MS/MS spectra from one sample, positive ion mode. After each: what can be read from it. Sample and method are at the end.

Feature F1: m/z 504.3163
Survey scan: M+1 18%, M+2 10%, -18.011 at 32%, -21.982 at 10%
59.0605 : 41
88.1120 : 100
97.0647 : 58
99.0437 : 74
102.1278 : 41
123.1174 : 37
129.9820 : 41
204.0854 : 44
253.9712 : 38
Ion formula probably C25H46NO9+. Estimated probability 0.65. RT = 1675 s CE 30.
Annotated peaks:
88.1120 = C5H14N+
97.0647 = C6H9O+
99.0437 = C5H7O2+
102.1278 = C6H16N+
123.1174 = C9H15+
204.0854 = C8H14NO5+
Candidates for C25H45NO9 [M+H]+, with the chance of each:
Pederin, C=C1CC(OC)(C(O)C(=O)NC(OC)C2CC(O)C(C)(C)C(CC(COC)OC)O2)OC(C)C1C: 0.49
not listed: 0.51

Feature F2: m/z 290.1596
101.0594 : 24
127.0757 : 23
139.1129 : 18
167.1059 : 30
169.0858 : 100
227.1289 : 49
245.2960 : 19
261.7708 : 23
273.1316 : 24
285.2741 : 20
Likely formula C13H20O6 ([M+NH4]+, ion C13H24NO6+). Estimated probability 0.82. The spectrum may be mixed. RT = 1676 s CE 30.
Annotated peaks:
101.0594 = C5H9O2+
127.0757 = C7H11O2+
167.1059 = C10H15O2+
169.0858 = C9H13O3+

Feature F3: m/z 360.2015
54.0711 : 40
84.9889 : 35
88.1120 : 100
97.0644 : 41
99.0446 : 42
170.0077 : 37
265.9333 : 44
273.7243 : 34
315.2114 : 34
Ion formula probably C17H30NO7+. This scan alone may not settle the call. Estimated probability 0.83. The spectrum may be mixed. RT = 1675 s CE 30.
Annotated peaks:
88.1120 = C5H14N+
97.0644 = C6H9O+
99.0446 = C5H7O2+
170.0077 = C6H4NO5+

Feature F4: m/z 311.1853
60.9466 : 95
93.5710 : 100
Ion formula probably C17H27O5+. This ion alone may not settle the call. Some main peaks are unassigned, so the spectrum may be mixed. The spectrum may be mixed. RT = 1675 s CE 30.

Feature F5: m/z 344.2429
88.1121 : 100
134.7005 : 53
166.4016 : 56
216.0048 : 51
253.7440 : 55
Ion formula probably C18H34NO5+. Some main peaks are unassigned, so the spectrum may be mixed. The spectrum may be mixed. RT = 1675 s CE 30.

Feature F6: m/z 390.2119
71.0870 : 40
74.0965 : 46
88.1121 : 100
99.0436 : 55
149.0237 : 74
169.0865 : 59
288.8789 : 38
Ion formula probably C18H32NO8+. This scan alone may not settle the call. Estimated probability 0.80. The spectrum may be mixed. RT = 1675 s CE 30.
Annotated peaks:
99.0436 = C5H7O2+
149.0237 = C8H5O3+
169.0865 = C9H13O3+

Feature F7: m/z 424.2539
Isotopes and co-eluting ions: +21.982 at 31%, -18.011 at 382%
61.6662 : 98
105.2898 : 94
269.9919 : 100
Ion formula probably C19H38NO9+. This ion alone may not settle the call. Some main peaks are unassigned, so the spectrum may be mixed. RT = 1676 s CE 30.

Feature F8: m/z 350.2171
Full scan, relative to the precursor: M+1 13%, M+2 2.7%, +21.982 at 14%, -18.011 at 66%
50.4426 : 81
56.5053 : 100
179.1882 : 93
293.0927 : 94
Ion formula C16H32NO7+; adduct and structure open. This scan alone may not settle the call. Some main peaks are unassigned, so the spectrum may be mixed. RT = 1676 s CE 30.

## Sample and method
Species: Caenorhabditis elegans
Mass spectrometer: Thermo Orbitrap ID-X Tribrid
Method: positive mode lipidomics, C18
Medium: NGM plates with OP50, 51 mM NaCl
Material: whole worms (day 1 adults)
Time: day 1 adult
Genotype: osm-8(dr170) mutant
This injection: sample source: C.Elegans tissue
Data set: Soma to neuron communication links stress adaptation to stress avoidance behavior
